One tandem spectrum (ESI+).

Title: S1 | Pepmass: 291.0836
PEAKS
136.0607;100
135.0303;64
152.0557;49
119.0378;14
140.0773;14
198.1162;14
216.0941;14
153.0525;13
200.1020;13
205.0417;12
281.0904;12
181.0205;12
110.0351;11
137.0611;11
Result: Unknown. Retention 144 s.

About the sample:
Species named by the depositors: Pseudomonas aeruginosa group
Acquired on: maXis
Setting: pH 8.5
Material: sputum culture in artificial CF medium
Health: cystic fibrosis
Data set: WinCF pH Experiments
Tags: cystic fibrosis
